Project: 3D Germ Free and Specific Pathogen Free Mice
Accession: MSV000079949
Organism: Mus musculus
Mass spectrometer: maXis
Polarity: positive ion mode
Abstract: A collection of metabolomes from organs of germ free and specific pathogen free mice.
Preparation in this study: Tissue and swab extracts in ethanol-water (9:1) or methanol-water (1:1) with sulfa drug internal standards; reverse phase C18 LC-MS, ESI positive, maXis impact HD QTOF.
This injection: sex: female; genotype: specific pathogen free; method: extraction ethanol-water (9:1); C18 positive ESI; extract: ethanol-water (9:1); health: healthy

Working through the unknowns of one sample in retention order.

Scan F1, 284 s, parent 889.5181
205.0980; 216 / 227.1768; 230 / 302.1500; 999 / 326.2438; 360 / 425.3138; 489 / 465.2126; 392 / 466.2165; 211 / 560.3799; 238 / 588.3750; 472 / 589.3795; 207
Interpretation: [M+H]+ of C47H68N8O9; a weak lead is CC(C)CC(N)C(=O)NC(CC(C)C)C(=O)NC(C(=O)NC(C(=O)NC(Cc1ccc(O)cc1)C(=O)N1CCCC1C(=O)NC(Cc1c[nH]c2ccccc12)C(=O)O)C(C)C)C(C)C or something close to it. Class: Polypeptides.
Chance of each structure for C47H68N8O9 [M+H]+: CC(C)CC(N)C(=O)NC(CC(C)C)C(=O)NC(C(=O)NC(C(=O)NC(Cc1ccc(O)cc1)C(=O)N1CCCC1C(=O)NC(Cc1c[nH]c2ccccc12)C(=O)O)C(C)C)C(C)C, p=64%; other, p=36%

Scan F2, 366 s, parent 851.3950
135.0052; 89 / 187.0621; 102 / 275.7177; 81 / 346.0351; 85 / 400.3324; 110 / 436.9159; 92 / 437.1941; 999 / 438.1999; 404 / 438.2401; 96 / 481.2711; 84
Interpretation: Best ion formula, uncertain: C48H60NaO12+. This scan alone may not settle the call.

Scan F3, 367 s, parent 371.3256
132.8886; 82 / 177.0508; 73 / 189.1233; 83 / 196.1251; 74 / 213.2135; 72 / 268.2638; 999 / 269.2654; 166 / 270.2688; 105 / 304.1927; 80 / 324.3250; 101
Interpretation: Best ion formula, uncertain: C21H43N2O3+.

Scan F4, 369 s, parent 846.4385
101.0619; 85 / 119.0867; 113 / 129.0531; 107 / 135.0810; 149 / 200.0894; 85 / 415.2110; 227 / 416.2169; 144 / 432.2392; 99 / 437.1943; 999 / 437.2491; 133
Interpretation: Best ion formula, uncertain: C48H64NO12+. Another ion of the same compound would help confirm this.

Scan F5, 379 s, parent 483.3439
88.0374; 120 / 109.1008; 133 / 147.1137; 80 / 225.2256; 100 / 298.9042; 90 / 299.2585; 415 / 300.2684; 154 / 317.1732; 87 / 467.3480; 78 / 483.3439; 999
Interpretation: Best ion formula, uncertain: C29H48NaO4+.

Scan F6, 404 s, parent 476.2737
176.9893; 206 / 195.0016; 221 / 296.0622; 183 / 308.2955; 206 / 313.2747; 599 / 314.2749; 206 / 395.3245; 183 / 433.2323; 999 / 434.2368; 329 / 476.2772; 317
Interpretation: A weak lead: LPE 16:0, C21H44NO7P, [M+Na]+.

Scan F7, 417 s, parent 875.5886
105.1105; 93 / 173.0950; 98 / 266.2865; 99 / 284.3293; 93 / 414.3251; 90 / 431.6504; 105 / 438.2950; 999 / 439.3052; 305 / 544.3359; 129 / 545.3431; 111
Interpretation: Best ion formula, uncertain: C42H89N2O12P2+. Another ion of the same compound would help confirm this.

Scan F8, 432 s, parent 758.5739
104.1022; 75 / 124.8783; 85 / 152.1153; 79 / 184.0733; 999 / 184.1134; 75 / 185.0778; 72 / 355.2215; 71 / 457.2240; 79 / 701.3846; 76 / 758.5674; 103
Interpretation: Ion C42H81NO8P+, likely [M+H]+ of C42H80NO8P; structure open. This scan alone may not settle the call.

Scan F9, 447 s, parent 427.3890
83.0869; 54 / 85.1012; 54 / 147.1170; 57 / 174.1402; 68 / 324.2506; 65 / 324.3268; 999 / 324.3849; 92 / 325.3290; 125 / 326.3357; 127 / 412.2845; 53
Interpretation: Ion C25H51N2O3+, likely [M+H]+ of C25H50N2O3; structure open. Class: Carboxylic acids and derivatives.
Chance of each structure for C25H50N2O3 [M+H]+: carboxymethyl-dimethyl-[3-(octadecanoylamino)propyl]azanium, CCCCCCCCCCCCCCCCCC(=O)NCCC[N+](C)(C)CC(=O)[O-], p=38%; CC(C)CCCCCCCCCCCCCCC(=O)NCCC[N+](C)(C)CC(=O)[O-], p=8%; other, p=54%

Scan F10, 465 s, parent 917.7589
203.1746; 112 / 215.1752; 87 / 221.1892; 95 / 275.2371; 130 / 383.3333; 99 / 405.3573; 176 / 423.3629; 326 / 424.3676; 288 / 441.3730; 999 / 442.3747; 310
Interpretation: Best ion formula, uncertain: C60H101O6+. Class: Glycerolipids.

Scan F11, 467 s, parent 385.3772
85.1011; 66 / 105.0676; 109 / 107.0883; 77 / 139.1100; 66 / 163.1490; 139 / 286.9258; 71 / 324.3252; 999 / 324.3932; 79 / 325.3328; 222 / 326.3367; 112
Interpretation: Best ion formula, uncertain: C23H49N2O2+. This scan alone may not settle the call.
Chance of each structure for C23H48N2O2 [M+H]+: N,N-dimethyl-3-(octadecanoylamino)propan-1-amine oxide, CCCCCCCCCCCCCCCCCC(=O)NCCC[N+](C)(C)[O-], p=13%; other, p=87%

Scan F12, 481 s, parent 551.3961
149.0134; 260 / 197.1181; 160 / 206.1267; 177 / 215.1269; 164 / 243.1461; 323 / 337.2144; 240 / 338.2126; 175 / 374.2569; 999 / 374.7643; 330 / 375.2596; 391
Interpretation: No formula scored well. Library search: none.

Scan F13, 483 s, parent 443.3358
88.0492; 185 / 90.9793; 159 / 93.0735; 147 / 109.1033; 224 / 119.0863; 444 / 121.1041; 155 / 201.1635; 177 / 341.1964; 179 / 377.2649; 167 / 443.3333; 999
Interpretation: Small ions: 119.0863 C9H11+. No formula scored well. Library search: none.

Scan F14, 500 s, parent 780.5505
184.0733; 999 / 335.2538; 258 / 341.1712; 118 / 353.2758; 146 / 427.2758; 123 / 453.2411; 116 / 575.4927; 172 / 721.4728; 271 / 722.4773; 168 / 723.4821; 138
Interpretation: Best ion formula, uncertain: C44H79NO8P+. Class: Glycerophospholipids.

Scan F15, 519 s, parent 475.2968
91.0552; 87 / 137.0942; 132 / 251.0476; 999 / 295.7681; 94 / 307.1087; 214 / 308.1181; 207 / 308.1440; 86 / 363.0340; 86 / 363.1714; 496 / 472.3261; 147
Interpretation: Best ion formula, uncertain: C28H44O4P+. Class: Organic phosphoric acids and derivatives.
Chance of each structure for C28H43O4P [M+H]+: CC(C)(C)CC(C)(C)c1ccc(OP(=O)(O)Oc2ccc(C(C)(C)CC(C)(C)C)cc2)cc1, p=20%; bis(4-tert-butylphenyl) 2-ethylhexyl phosphate, CCCCC(CC)COP(=O)(Oc1ccc(C(C)(C)C)cc1)Oc1ccc(C(C)(C)C)cc1, p=20%; other, p=60%

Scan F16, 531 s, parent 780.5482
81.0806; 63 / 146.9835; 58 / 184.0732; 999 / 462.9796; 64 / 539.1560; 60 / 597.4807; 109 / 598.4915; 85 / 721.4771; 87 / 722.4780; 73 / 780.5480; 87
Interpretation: Ion C44H79NO8P+, likely [M+H]+ of C44H78NO8P; structure open. Class: Glycerophospholipids.

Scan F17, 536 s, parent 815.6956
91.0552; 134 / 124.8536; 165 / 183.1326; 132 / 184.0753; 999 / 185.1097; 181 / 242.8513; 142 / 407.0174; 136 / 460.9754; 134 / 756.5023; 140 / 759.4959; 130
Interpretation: Likely the lipid SM 42:1;O2 (C47H95N2O6P, [M+H]+). This scan alone may not settle the call.

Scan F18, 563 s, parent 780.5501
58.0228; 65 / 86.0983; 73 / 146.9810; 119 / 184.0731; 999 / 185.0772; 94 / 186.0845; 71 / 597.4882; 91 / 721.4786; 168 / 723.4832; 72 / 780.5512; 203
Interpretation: Losses from the precursor: C3H9N to 721.4786. Likely the lipid PC 36:5 (C44H78NO8P, [M+H]+).

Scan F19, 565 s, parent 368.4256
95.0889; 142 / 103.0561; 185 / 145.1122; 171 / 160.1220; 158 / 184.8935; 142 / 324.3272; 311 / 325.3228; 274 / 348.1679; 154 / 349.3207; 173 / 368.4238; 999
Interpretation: Best ion formula, uncertain: C25H54N+. This scan alone may not settle the call. Some main peaks are unassigned, so the spectrum may be mixed.

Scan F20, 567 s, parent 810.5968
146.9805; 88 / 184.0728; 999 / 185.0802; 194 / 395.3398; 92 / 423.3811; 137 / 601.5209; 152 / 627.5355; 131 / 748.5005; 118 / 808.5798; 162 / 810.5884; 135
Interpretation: Likely the lipid PC 38:4 (C46H84NO8P, [M+H]+).

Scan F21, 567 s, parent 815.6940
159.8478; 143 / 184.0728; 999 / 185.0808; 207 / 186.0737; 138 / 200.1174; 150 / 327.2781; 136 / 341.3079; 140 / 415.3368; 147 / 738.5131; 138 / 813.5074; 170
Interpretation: The ion is C47H96N2O6P+. This scan alone may not settle the call.

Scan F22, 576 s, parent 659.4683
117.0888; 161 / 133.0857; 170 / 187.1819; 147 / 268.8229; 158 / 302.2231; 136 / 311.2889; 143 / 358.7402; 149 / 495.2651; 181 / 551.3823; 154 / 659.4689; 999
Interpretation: Best ion formula, uncertain: C34H68NaO10+. Another ion of the same compound would help confirm this.

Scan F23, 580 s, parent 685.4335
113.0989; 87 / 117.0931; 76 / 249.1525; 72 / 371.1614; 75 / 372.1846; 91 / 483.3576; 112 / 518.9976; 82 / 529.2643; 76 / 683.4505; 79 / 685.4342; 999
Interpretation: The ion is C42H63NaO4P+. Another ion of the same compound would help confirm this.

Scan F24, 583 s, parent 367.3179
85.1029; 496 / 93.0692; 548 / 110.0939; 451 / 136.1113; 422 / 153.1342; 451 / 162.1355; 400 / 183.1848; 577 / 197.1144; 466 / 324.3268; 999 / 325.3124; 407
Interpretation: Small ions: 136.1113 C9H14N+, 93.0692 C7H9+. No formula scored well. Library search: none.

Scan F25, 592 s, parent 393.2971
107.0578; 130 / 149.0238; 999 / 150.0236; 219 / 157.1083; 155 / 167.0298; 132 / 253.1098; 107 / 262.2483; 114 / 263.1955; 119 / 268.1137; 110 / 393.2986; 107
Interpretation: The ion is C22H42NaO4+. This scan alone may not settle the call.

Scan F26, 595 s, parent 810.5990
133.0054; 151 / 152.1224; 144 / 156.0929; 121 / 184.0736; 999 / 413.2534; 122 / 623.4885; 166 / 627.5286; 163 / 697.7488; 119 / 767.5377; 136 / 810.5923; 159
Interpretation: Likely the lipid PC 38:4 (C46H84NO8P, [M+H]+).

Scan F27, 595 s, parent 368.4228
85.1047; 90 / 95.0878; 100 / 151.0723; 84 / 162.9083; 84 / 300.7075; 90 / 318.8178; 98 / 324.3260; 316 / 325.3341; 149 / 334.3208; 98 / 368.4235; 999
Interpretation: Best ion formula, uncertain: C25H54N+. This scan alone may not settle the call.

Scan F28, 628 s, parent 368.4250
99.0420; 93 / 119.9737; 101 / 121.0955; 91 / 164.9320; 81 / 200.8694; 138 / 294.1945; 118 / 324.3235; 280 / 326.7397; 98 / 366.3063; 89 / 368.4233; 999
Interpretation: Best ion formula, uncertain: C25H54N+. This scan alone may not settle the call.

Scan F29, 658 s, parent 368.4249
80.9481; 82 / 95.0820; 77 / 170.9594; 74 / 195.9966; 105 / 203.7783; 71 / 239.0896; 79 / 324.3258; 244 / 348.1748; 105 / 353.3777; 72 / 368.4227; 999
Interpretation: Best ion formula, uncertain: C25H54N+. This scan alone may not settle the call.

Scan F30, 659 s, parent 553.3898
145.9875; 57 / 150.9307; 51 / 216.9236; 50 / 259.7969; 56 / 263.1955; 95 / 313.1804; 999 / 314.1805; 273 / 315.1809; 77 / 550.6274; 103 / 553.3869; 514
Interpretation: Best ion formula, uncertain: C30H58NaO5S+. This scan alone may not settle the call.
Chance of each structure for C30H58O5S [M+Na]+: Didodecyl 3,3'-sulphinylbispropionate, CCCCCCCCCCCCOC(=O)CC[S+]([O-])CCC(=O)OCCCCCCCCCCCC, p=24%; other, p=76%

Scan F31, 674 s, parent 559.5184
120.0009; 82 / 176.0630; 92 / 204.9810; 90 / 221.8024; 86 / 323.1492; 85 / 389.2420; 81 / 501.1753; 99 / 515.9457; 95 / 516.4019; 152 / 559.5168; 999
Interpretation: Best ion formula, uncertain: C34H68N2NaO2+. Another ion of the same compound would help confirm this.

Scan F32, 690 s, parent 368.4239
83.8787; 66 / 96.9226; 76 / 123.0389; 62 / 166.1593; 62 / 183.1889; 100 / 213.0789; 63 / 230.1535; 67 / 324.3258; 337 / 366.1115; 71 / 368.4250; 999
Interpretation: Best ion formula, uncertain: C25H54N+. This scan alone may not settle the call.

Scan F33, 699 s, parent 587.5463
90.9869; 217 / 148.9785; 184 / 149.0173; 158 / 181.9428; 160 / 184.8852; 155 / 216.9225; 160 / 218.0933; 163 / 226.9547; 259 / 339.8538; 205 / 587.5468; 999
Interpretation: Reads as inorganic or metal-containing ion.

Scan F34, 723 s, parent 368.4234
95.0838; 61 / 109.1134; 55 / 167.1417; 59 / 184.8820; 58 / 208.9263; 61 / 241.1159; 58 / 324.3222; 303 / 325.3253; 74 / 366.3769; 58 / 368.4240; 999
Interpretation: Best ion formula, uncertain: C25H54N+. This scan alone may not settle the call.
